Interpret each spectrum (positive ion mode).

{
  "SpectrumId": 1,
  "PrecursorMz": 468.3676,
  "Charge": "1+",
  "peakList": [[81.0701, 0.08, "C6H9+"], [89.0599, 0.06], [93.0700, 0.06, "C7H9+"], [95.0857, 0.08, "C7H11+"], [107.0856, 0.07, "C8H11+"], [109.1015, 0.05, "C8H13+"], [121.1015, 0.05, "C9H13+"], [135.1172, 0.04, "C10H15+"], [145.1016, 0.10, "C11H13+"], [147.1171, 0.08, "C11H15+"], [159.1170, 0.12, "C12H15+"], [173.1333, 0.06, "C13H17+"], [213.1643, 0.08, "C16H21+"], [215.1798, 0.08, "C16H23+"], [227.1802, 0.05, "C17H23+"], [287.2010, 0.06], [289.2162, 0.05], [397.3106, 1.00, "C27H41O2+ loss of H9NO3"], [398.3141, 0.35], [415.3208, 0.34, "C27H43O3+ loss of 2 H2O + NH3"], [416.3243, 0.11], [428.0236, 0.05]]
}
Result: Likely trihydroxycholestanoic acid, CC(CCCC(C)C1CCC2C3C(O)CC4CC(O)CCC4(C)C3CC(O)C12C)C(=O)O (C27H46O5, [M+NH4]+). Class: Steroids and steroid derivatives. Observed at 5.0 min.
Ranked candidates for C27H46O5 [M+NH4]+: trihydroxycholestanoic acid, CC(CCCC(C)C1CCC2C3C(O)CC4CC(O)CCC4(C)C3CC(O)C12C)C(=O)O (0.75); CC(CCCC(C)C1CC(O)C2C3C(O)CC4CC(O)CCC4(C)C3CCC12C)C(=O)O (0.03); none of these (0.22)

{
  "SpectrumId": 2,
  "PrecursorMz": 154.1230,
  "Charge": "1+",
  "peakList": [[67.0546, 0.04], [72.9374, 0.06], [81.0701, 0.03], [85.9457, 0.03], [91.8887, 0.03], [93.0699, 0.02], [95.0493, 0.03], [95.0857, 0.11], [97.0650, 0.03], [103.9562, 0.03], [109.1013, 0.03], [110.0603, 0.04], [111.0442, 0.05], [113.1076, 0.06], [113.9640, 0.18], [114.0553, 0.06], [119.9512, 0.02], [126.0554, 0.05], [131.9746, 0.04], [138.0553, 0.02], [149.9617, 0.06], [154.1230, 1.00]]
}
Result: Best ion formula, uncertain: C9H16NO+. Observed at 4.7 min.

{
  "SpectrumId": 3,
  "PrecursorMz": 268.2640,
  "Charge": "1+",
  "peakList": [[55.0548, 0.08, "C4H7+"], [57.0704, 0.13, "C4H9+"], [60.0449, 0.27, "C2H6NO+"], [67.0547, 0.06, "C5H7+"], [69.0703, 0.23, "C5H9+"], [71.0859, 0.05, "C5H11+"], [73.0287, 0.06], [80.9482, 0.06], [81.0703, 0.07, "C6H9+"], [83.0857, 0.29, "C6H11+"], [85.1014, 0.05, "C6H13+"], [90.9768, 0.11], [97.1014, 0.13, "C7H13+"], [109.1015, 0.07, "C8H13+"], [111.1172, 0.09, "C8H15+"], [121.1015, 0.07, "C9H13+"], [125.1328, 0.06, "C9H17+"], [132.9877, 0.05], [212.2010, 0.08, "C13H26NO+ loss of C4H8"], [226.2531, 0.72, "C15H32N+ loss of C2H2O"], [227.2567, 0.12], [268.2637, 1.00, "C17H34NO+ precursor"]]
}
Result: Best ion formula, uncertain: C17H34NO+. Observed at 4.7 min.

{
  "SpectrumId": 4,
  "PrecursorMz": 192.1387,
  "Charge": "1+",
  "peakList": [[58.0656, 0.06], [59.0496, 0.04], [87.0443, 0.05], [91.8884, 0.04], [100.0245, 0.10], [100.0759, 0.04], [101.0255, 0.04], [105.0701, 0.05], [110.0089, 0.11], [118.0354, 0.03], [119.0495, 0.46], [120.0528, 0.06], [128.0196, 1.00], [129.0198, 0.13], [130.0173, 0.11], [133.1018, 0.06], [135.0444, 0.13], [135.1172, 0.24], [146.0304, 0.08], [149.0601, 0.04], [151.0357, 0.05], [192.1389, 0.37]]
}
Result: Best ion formula, uncertain: C12H18NO+. Some main peaks are unassigned, so the spectrum may be mixed. Observed at 4.8 min.

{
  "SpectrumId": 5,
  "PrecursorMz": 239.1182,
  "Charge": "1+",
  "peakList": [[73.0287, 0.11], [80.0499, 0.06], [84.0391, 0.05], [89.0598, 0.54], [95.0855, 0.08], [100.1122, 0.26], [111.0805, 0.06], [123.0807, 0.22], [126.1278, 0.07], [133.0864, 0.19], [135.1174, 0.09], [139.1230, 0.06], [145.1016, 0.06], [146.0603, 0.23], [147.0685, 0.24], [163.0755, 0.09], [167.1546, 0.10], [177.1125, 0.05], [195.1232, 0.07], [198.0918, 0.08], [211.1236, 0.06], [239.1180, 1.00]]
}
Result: Best ion formula, uncertain: C15H15N2O+. This spectrum alone may not be enough to confirm it. Observed at 4.9 min.

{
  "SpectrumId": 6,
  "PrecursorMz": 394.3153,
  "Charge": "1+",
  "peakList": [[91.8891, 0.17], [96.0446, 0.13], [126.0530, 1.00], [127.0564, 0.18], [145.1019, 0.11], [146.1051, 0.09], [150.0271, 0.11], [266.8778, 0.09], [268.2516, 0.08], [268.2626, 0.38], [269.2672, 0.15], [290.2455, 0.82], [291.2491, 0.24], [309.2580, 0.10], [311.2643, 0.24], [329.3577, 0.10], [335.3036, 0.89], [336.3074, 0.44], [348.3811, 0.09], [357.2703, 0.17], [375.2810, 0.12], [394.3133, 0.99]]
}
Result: Small ions: 145.1019 C11H13+, 96.0446 C5H6NO+. Observed at 4.7 min.

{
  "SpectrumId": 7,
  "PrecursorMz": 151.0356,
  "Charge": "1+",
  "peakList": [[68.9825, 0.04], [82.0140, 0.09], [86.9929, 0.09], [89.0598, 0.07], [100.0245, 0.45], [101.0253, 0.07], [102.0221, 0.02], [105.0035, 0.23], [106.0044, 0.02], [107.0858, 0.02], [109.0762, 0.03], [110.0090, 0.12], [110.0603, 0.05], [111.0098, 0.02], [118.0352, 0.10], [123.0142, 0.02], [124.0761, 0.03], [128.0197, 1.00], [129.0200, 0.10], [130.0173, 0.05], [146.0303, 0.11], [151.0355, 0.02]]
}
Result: Probably not a sample metabolite as such: magnesium adduct ion, MgC5H7N2O2+. Observed at 4.7 min.

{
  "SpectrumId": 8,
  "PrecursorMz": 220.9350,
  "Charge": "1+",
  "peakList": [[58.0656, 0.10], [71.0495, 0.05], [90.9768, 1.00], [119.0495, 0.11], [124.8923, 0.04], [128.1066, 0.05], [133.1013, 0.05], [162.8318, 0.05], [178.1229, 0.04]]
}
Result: Likely inorganic or metal-containing ion. A better scan would help confirm this. Observed at 4.8 min.

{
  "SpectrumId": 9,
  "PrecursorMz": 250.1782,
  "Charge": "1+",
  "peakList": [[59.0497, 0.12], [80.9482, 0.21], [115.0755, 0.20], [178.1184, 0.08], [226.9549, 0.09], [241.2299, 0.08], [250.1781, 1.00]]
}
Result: The ion is C13H25NNaO2+. Another ion of the same compound would help confirm this. Observed at 4.8 min.

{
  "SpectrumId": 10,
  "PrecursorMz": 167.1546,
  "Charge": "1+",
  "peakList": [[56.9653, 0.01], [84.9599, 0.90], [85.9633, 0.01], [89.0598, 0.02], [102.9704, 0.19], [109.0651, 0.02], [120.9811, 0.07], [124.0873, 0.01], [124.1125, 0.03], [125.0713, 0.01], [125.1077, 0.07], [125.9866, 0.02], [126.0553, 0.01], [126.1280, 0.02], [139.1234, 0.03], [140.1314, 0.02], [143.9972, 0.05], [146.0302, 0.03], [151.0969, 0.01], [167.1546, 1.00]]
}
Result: Best ion formula, uncertain: C10H19N2+. This spectrum alone may not be enough to confirm it. Some main peaks are unassigned, so the spectrum may be mixed. Observed at 4.9 min.

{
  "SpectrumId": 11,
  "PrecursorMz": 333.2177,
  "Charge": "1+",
  "peakList": [[69.0702, 0.01], [84.0810, 0.09, "C5H10N+"], [86.0966, 0.39, "C5H12N+"], [87.1000, 0.02], [112.0759, 0.10, "C6H10NO+"], [113.0791, 0.01], [131.0494, 0.04, "C9H7O+"], [135.0444, 0.03], [161.0599, 0.08, "C10H9O2+"], [288.1597, 1.00, "C17H22NO3+ loss of C2H7N"], [289.1631, 0.21], [290.1651, 0.01]]
}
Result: Best ion formula, uncertain: C19H29N2O3+. Another ion of the same compound would help confirm this. Observed at 4.6 min.

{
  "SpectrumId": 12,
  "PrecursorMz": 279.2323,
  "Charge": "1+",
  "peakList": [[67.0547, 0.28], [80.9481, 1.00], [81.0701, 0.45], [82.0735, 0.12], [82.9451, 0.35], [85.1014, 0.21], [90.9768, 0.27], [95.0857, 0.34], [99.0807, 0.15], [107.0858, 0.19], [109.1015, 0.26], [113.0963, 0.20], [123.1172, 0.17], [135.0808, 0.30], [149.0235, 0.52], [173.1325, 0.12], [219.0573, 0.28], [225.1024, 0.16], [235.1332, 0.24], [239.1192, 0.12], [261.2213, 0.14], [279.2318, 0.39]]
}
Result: The ion is C18H31O2+. May be an in-source fragment. Observed at 4.8 min.

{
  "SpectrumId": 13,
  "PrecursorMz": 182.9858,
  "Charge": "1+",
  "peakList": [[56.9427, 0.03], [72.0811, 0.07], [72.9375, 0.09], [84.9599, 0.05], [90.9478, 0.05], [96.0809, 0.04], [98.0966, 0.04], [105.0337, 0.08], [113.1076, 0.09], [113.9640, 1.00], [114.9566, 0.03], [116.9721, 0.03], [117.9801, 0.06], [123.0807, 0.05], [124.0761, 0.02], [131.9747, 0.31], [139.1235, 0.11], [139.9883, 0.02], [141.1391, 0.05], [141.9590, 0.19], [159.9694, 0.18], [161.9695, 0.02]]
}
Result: Likely inorganic or metal-containing ion. Observed at 4.8 min.

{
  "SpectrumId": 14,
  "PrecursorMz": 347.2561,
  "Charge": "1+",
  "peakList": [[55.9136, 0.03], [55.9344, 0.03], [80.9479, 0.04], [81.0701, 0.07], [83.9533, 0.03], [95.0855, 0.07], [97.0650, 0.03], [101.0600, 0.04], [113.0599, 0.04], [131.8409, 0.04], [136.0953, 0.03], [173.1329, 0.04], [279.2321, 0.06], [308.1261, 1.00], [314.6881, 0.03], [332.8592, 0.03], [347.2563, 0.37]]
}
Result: Small ions: 95.0855 C7H11+, 81.0701 C6H9+. Observed at 4.6 min.

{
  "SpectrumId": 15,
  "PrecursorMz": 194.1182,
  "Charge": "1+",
  "peakList": [[58.0658, 0.21, "C3H8N+"], [83.9302, 0.11], [85.9457, 0.08], [89.0599, 0.89], [93.0701, 0.11, "C7H9+"], [107.0706, 0.08], [107.0860, 0.12, "C8H11+ loss of C3H5NO2"], [113.9641, 0.11], [125.9646, 0.08], [126.9726, 0.16], [130.0176, 0.24], [131.9516, 0.08], [133.0865, 0.25], [135.0444, 0.56, "C8H7O2+ loss of C3H9N"], [135.0809, 0.08, "C9H11O+ loss of C2H5NO"], [135.1173, 0.97, "C10H15+ loss of CHNO2"], [136.1210, 0.08], [149.0605, 0.22, "C9H9O2+ loss of C2H7N"], [149.9622, 0.24], [154.1227, 0.08], [172.9784, 0.18], [194.1183, 1.00, "C11H16NO2+ precursor"]]
}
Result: Best ion formula, uncertain: C11H16NO2+. Observed at 4.6 min.
Ranked candidates: (3-carboxyphenyl)methyl-trimethylazanium, C[N+](C)(C)Cc1cccc(C(=O)O)c1 as [M]+ (0.30); (4-carboxyphenyl)methyl-trimethylazanium, C[N+](C)(C)Cc1ccc(C(=O)O)cc1 as [M]+ (0.17); 1,3-Benzodioxolylbutanamine, CCC(N)Cc1ccc2c(c1)OCO2 as [M+H]+ (0.07); none of these (0.46)

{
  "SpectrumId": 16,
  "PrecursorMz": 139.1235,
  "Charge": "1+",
  "peakList": [[56.9653, 0.03], [70.0655, 0.05, "C4H8N+ loss of C4H7N"], [72.0812, 0.02, "C4H10N+ loss of C4H5N"], [72.9374, 0.01], [74.0968, 0.10, "C4H12N+ loss of C4H3N"], [81.0337, 0.01], [94.0652, 0.01, "C6H8N+ loss of C2H7N"], [96.0810, 0.03, "C6H10N+ loss of C2H5N"], [97.0762, 0.04, "C5H9N2+ loss of C3H6"], [98.0602, 0.01], [98.0966, 0.08, "C6H12N+ loss of C2H3N"], [98.9615, 0.01], [108.0446, 0.01], [111.0920, 0.05, "C6H11N2+ loss of C2H4"], [111.9686, 0.01], [113.9640, 0.03], [116.9721, 0.04], [121.0401, 0.02], [122.0605, 0.01], [124.1124, 0.02], [125.1077, 0.02, "C7H13N2+ loss of CH2"], [139.1235, 1.00, "C8H15N2+ precursor"]]
}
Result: Best ion formula, uncertain: C8H15N2+. A better scan would help confirm this. Observed at 4.7 min.

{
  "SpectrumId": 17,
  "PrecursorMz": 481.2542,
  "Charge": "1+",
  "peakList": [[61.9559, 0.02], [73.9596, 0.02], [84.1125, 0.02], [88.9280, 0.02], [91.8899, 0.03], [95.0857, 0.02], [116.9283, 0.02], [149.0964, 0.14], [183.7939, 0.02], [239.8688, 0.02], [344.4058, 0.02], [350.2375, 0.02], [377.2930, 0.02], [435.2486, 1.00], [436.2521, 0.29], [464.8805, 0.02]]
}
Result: Neutral losses: CH2O2 to 435.2486. Small ions: 149.0964 C10H13O+. Observed at 4.7 min.

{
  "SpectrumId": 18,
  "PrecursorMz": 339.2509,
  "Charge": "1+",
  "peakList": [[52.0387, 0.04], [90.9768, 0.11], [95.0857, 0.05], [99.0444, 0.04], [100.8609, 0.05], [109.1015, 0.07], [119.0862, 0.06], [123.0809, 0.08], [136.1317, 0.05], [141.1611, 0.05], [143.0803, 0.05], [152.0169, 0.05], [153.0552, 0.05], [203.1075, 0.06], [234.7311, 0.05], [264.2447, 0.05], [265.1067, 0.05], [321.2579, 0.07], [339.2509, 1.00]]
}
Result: The ion is C18H36NaO4+. Another ion of the same compound would help confirm this. Observed at 4.6 min.

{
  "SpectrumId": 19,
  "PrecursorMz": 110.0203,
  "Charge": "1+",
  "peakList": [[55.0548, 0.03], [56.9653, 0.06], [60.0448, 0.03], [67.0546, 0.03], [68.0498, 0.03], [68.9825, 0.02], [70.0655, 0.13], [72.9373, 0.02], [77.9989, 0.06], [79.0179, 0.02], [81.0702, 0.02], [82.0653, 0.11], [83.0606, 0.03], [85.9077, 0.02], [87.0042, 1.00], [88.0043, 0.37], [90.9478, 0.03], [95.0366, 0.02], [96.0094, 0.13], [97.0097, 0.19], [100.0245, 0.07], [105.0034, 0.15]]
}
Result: Probably not a sample metabolite as such: magnesium adduct ion, MgC2H4N3O+. Observed at 4.9 min.

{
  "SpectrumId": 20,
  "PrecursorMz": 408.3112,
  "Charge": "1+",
  "peakList": [[81.0701, 0.04, "C6H9+"], [95.0856, 0.05, "C7H11+"], [107.0857, 0.05, "C8H11+"], [121.1015, 0.06, "C9H13+"], [133.1016, 0.05, "C10H13+"], [135.1172, 0.06, "C10H15+"], [147.1172, 0.06, "C11H15+"], [159.1171, 0.06, "C12H15+"], [161.1327, 0.05, "C12H17+"], [213.1643, 0.07, "C16H21+"], [215.1799, 0.04, "C16H23+"], [221.1541, 0.04, "C14H21O2+"], [319.2425, 0.09, "C24H31+ loss of H11NO4"], [337.2530, 0.42, "C24H33O+ loss of H9NO3"], [338.2564, 0.13], [339.2693, 0.06], [355.2636, 1.00, "C24H35O2+ loss of 2 H2O + NH3"], [356.2670, 0.30], [357.2795, 0.44], [373.2742, 0.37, "C24H37O3+ loss of H2O + NH3"], [374.2775, 0.10], [408.3116, 0.08, "C24H42NO4+ precursor"]]
}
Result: [M+NH4]+ of C24H38O4; a weak lead is 7alpha-hydroxy-3-oxo-5beta-cholan-24-oate, CC(CCC(=O)O)C1CCC2C3C(O)CC4CC(=O)CCC4(C)C3CCC12C or something close to it. Class: Steroids and steroid derivatives. Observed at 5.0 min.
Ranked candidates for C24H38O4 [M+NH4]+: 7alpha-hydroxy-3-oxo-5beta-cholan-24-oate, CC(CCC(=O)O)C1CCC2C3C(O)CC4CC(=O)CCC4(C)C3CCC12C (0.42); 12alpha-hydroxy-3-oxo-5beta-cholan-24-oate, CC(CCC(=O)O)C1CCC2C3CCC4CC(=O)CCC4(C)C3CC(O)C12C (0.24); 3beta-Hydroxy-11-oxo-5beta-cholan-24-oic Acid, CC(CCC(=O)O)C1CCC2C3CCC4CC(O)CCC4(C)C3C(=O)CC12C (0.06); CC(CCC(=O)O)C1CCC2C3CC(=O)C4CC(O)CCC4(C)C3CCC12C (0.05); none of these (0.23)

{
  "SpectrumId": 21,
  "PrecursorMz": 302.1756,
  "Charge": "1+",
  "peakList": [[50.9174, 0.06], [55.0548, 0.07, "C4H7+"], [70.0654, 0.11, "C4H8N+"], [72.0812, 0.63, "C4H10N+"], [81.0700, 0.10, "C6H9+"], [90.9768, 0.16], [93.0702, 0.06, "C7H9+"], [95.0856, 0.16, "C7H11+"], [98.0602, 0.19, "C5H8NO+"], [105.0701, 0.12, "C8H9+"], [109.1015, 0.07, "C8H13+"], [119.0856, 0.08, "C9H11+"], [135.0444, 1.00, "C8H7O2+"], [147.1181, 0.07, "C11H15+"], [157.1012, 0.07, "C12H13+"], [180.1022, 0.13, "C10H14NO2+"], [180.1393, 0.12, "C11H18NO+"], [208.1814, 0.06], [213.0916, 0.14, "C14H13O2+ loss of C4H11NO"], [256.0456, 0.06], [278.0735, 0.06], [302.1760, 0.37, "C18H24NO3+ precursor"]]
}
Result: [M+H]+ of C18H23NO3; best candidate, uncertain: Piperamide-C7:1, O=C(CCCCC=Cc1ccc2c(c1)OCO2)N1CCCC1. Class: Benzodioxoles. Observed at 4.8 min.
Ranked candidates for C18H23NO3 [M+H]+: Piperamide-C7:1, O=C(CCCCC=Cc1ccc2c(c1)OCO2)N1CCCC1 (0.56); none of these (0.44)

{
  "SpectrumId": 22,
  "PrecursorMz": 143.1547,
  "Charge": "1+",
  "peakList": [[55.0548, 0.04], [62.9295, 0.07], [72.0811, 0.49, "C4H10N+ loss of C4H9N"], [79.0182, 0.13], [84.9599, 0.29], [85.0763, 0.10, "C4H9N2+ loss of C4H10"], [86.0967, 0.09, "C5H12N+ loss of C3H7N"], [88.0233, 0.07], [98.0602, 0.06], [98.0966, 0.16, "C6H12N+ loss of C2H7N"], [100.1122, 1.00, "C6H14N+ loss of C2H5N"], [101.1157, 0.06], [102.9704, 0.07], [103.9558, 0.12], [113.1075, 0.04, "C6H13N2+ loss of C2H6"], [114.1155, 0.90], [115.1188, 0.06], [115.1232, 0.04], [120.0237, 0.05], [121.9665, 0.53], [122.0195, 0.04], [143.1547, 0.26, "C8H19N2+ precursor"]]
}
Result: Likely formula C8H18N2 ([M+H]+, ion C8H19N2+). Observed at 4.8 min.

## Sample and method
Source: Homo sapiens
MS platform: Q Exactive
Study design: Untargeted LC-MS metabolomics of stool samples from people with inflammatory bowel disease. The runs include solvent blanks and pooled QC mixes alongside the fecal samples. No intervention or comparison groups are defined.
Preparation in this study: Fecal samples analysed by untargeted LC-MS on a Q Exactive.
Material: feces
Clinical group: inflammatory bowel disease
Study: IBD Stool Samples Metabolomics
Tags: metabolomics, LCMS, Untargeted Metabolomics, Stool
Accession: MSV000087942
